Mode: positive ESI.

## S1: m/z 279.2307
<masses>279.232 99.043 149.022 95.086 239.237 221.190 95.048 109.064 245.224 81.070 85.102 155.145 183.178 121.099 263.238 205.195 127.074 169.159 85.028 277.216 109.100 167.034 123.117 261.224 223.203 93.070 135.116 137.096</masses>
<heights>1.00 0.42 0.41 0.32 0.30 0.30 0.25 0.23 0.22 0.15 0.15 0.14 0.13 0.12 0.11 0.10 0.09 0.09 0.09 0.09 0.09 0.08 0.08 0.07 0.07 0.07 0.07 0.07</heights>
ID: Tentative composition C18H31O2+. This scan alone may not settle the call. RT 386 s.
Annotated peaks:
81.070 C6H9+
85.028 C4H5O2+
93.070 C7H9+
95.048 C6H7O+
95.086 C7H11+
99.043 C5H7O2+
109.064 C7H9O+
109.100 C8H13+
123.117 C9H15+
127.074 C7H11O2+
135.116 C10H15+
137.096 C9H13O+
169.159 C11H21O+
205.195 C15H25+ loss of C3H6O2
221.190 C15H25O+ loss of C3H6O
279.232 C18H31O2+ (precursor)

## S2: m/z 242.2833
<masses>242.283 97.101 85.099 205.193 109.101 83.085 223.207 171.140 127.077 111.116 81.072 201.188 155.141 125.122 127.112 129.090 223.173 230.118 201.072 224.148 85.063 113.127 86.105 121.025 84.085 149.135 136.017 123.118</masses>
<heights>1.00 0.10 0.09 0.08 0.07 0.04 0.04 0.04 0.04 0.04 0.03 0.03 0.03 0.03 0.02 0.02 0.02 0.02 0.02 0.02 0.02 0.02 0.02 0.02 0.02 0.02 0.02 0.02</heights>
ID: Tentative composition C16H36N+. RT 386 s.

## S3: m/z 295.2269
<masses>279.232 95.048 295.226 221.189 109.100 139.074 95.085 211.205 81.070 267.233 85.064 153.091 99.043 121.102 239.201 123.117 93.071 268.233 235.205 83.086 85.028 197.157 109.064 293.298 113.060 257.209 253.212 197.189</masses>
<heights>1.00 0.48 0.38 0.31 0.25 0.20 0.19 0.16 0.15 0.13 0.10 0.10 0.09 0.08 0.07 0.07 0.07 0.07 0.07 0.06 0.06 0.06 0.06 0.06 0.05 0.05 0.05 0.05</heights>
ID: The ion is C18H31O3+. RT 389 s.
Annotated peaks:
81.070 C6H9+
83.086 C6H11+
85.028 C4H5O2+
85.064 C5H9O+
95.048 C6H7O+
95.085 C7H11+
109.064 C7H9O+
109.100 C8H13+
113.060 C6H9O2+
123.117 C9H15+
139.074 C8H11O2+
153.091 C9H13O2+
197.189 C13H25O+ loss of C5H6O2
211.205 C14H27O+ loss of C4H4O2
221.189 C15H25O+ loss of C3H6O2
235.205 C16H27O+ loss of C2H4O2
239.201 C15H27O2+ loss of C3H4O
257.209 C15H29O3+ loss of C3H2
267.233 C17H31O2+ loss of CO
295.226 C18H31O3+ (precursor)

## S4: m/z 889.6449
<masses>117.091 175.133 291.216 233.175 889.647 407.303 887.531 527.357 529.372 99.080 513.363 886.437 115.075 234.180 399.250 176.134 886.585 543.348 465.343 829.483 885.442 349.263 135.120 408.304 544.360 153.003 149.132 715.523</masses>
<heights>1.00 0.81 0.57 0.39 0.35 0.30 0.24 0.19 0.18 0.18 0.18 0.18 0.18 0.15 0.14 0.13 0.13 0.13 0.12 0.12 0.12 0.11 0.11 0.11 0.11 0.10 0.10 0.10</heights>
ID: [M+H]+ of C45H92O16, probably CC(O)COC(C)COC(C)COC(C)COC(C)COC(C)COC(C)COC(C)COC(C)COC(C)COC(C)COC(C)COC(C)COC(C)COC(C)CO. Likely class: Organooxygen compounds. RT 389 s.
Annotated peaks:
99.080 C6H11O+
115.075 C6H11O2+
117.091 C6H13O2+
149.132 C11H17+
153.003 C3H5O7+
175.133 C9H19O3+
233.175 C12H25O4+
291.216 C15H31O5+
399.250 C25H35O4+
465.343 C24H49O8+
513.363 C25H53O10+
715.523 C36H75O13+
889.647 C45H93O16+ (precursor)
Candidates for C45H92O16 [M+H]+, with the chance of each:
CC(O)COC(C)COC(C)COC(C)COC(C)COC(C)COC(C)COC(C)COC(C)COC(C)COC(C)COC(C)COC(C)COC(C)COC(C)CO (0.71)
none of these (0.29)

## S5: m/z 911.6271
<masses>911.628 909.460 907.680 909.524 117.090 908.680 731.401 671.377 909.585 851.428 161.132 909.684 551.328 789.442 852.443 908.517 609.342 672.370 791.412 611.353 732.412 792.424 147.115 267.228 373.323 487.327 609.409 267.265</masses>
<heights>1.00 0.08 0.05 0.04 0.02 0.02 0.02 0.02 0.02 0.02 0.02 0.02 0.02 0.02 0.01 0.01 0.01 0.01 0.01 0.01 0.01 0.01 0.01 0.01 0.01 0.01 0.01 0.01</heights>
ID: Tentative composition C45H92NaO16+. Another ion of the same compound would help confirm this. RT 390 s.

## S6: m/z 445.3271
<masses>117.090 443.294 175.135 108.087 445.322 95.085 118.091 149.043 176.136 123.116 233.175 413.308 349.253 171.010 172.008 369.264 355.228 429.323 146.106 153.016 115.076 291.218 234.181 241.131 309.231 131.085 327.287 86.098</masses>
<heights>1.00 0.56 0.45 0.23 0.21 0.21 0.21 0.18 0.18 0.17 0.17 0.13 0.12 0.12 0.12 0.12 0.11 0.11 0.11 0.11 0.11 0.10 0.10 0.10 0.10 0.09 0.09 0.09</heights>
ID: Low-mass fragments fit 131.085 C10H11+, 123.116 C9H15+, 115.076 C6H11O2+, 95.085 C7H11+. RT 391 s.

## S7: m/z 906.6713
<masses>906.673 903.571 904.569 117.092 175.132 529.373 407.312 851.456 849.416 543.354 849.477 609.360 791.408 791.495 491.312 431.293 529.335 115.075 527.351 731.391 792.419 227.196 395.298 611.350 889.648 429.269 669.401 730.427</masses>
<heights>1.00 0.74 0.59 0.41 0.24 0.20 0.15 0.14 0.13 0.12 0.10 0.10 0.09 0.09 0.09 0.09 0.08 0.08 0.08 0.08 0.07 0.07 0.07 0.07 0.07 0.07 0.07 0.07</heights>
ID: Tentative composition C45H96NO16+. Another ion of the same compound would help confirm this. RT 391 s.

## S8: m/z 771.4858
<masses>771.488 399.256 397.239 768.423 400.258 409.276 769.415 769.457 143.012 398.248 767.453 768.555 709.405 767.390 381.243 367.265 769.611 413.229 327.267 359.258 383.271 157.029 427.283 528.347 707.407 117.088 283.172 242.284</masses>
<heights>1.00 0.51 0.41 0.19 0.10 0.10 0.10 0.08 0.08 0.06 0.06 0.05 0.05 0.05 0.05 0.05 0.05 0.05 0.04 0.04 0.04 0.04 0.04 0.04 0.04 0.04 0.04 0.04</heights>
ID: Tentative composition C39H72NaO13+. This scan alone may not settle the call. RT 392 s.
Annotated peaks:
327.267 C23H35O+
359.258 C23H35O3+
381.243 C25H33O3+
397.239 C25H33O4+
399.256 C18H39O9+
771.488 C39H72NaO13+ (precursor)

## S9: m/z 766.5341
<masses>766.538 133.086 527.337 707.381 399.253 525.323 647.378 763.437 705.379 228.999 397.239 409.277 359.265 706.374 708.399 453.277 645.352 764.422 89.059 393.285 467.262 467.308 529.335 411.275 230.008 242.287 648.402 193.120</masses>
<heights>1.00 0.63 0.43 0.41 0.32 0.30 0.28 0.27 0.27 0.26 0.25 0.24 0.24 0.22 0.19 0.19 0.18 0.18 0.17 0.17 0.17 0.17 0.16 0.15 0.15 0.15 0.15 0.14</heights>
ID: Low-mass fragments fit 133.086 C6H13O3+, 89.059 C4H9O2+. RT 392 s.

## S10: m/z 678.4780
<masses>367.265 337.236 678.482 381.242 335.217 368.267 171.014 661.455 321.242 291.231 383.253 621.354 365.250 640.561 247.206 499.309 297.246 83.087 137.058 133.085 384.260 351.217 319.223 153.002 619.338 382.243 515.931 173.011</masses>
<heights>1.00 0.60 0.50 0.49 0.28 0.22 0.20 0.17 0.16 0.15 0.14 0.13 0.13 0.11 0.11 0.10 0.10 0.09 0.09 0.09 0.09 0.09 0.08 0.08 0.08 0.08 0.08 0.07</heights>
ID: Tentative composition C35H68NO11+. This scan alone may not settle the call. RT 393 s.
Annotated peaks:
133.085 C6H13O3+
153.002 C3H5O7+
247.206 C17H27O+
291.231 C19H31O2+
321.242 C20H33O3+
337.236 C20H33O4+
351.217 C20H31O5+
367.265 C25H35O2+
384.260 C17H38NO8+
499.309 C23H47O11+
661.455 C35H65O11+ loss of NH3
678.482 C35H68NO11+ (precursor)
Candidates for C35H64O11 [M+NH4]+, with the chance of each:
CCCCCCCCCc1ccc(OCCOCCOCCOCCOCCOCCOCCOCCOCCOCCO)cc1 (0.27)
CCCCCCCCCc1ccccc1OCCOCCOCCOCCOCCOCCOCCOCCOCCOCCO (0.05)
none of these (0.68)

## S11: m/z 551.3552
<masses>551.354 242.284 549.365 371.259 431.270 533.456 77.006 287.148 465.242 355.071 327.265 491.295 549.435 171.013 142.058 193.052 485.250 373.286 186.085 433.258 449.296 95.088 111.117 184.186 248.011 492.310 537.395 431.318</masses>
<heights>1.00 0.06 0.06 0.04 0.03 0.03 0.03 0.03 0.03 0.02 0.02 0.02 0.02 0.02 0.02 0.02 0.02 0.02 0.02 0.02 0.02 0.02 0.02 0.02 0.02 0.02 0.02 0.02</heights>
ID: Tentative composition C31H51O8+. This scan alone may not settle the call. RT 395 s.

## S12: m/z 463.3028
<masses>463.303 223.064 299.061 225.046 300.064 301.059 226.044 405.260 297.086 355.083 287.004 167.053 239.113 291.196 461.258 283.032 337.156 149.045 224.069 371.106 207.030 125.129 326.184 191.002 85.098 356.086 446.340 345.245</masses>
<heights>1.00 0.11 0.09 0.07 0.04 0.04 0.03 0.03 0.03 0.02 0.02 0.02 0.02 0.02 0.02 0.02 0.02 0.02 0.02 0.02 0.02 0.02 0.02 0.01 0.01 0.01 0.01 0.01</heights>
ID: The ion is C25H44NaO6+. Another ion of the same compound would help confirm this. RT 397 s.

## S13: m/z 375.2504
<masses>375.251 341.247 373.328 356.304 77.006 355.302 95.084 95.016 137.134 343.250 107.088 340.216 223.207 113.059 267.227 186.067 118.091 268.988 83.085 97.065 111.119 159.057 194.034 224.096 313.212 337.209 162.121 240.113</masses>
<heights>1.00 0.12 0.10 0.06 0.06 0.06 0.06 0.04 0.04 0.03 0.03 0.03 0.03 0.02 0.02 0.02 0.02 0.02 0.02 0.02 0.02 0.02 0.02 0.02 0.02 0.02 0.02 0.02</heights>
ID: Tentative composition C21H36NaO4+. RT 397 s.

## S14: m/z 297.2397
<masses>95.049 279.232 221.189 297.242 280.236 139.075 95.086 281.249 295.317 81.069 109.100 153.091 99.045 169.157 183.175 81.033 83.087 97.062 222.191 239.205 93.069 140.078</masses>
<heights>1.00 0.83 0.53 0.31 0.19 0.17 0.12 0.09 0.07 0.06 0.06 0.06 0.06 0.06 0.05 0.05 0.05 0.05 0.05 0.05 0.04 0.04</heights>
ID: Ion C18H33O3+, likely [M+H]+ of C18H32O3; structure open. RT 399 s.
Annotated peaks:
81.033 C5H5O+
81.069 C6H9+
93.069 C7H9+
95.049 C6H7O+
95.086 C7H11+
99.045 C5H7O2+
109.100 C8H13+
139.075 C8H11O2+
153.091 C9H13O2+
183.175 C12H23O+
221.189 C15H25O+ loss of C3H8O2
279.232 C18H31O2+ loss of H2O
297.242 C18H33O3+ (precursor)

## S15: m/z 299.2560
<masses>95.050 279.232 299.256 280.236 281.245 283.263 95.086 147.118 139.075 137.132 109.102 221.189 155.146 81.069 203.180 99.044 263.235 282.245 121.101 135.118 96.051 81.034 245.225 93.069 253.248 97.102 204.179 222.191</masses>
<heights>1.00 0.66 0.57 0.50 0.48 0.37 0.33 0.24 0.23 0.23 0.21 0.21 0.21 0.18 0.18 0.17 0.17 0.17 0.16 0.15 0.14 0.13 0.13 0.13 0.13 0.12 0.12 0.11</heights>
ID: The ion is C18H35O3+. This scan alone may not settle the call. RT 401 s.

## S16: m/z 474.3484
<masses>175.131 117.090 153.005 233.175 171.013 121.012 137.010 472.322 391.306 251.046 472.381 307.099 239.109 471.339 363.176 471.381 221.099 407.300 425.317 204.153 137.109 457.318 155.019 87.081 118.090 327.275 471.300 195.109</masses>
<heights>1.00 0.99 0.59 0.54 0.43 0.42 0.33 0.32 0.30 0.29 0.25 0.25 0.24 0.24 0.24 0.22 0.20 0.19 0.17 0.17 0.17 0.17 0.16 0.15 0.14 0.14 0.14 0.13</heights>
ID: Unknown. RT 401 s.

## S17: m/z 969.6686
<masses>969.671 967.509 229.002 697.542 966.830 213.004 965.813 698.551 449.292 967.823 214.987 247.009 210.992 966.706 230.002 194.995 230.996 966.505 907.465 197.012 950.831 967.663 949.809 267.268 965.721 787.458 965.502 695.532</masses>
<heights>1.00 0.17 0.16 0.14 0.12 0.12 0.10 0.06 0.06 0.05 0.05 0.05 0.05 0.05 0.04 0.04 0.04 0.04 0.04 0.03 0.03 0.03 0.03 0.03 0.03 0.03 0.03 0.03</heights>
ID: Tentative composition C48H98NaO17+. Another ion of the same compound would help confirm this. RT 402 s.

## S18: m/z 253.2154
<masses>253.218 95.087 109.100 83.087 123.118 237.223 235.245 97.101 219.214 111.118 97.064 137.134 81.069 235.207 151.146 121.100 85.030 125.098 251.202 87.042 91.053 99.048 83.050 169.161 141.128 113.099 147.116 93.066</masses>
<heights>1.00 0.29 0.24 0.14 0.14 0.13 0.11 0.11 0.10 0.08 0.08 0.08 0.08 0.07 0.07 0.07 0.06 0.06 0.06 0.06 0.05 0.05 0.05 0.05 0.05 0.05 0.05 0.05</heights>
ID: Low-mass fragments fit 121.100 C9H13+, 109.100 C8H13+, 97.101 C7H13+, 81.069 C6H9+. RT 404 s.

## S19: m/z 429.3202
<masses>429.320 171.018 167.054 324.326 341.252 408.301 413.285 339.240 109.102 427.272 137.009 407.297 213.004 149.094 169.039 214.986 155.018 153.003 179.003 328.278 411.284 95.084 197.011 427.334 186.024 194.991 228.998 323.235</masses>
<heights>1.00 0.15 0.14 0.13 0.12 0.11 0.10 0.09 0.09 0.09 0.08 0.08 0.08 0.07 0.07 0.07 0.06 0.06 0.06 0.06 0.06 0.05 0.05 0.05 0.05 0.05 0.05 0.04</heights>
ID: Tentative composition C24H45O6+. This scan alone may not settle the call. RT 408 s.

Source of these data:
Mass spectrometer: maXis
Study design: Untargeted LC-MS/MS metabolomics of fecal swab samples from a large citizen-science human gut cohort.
Sample: run type: blank
Study: AmericanGut3K dataset
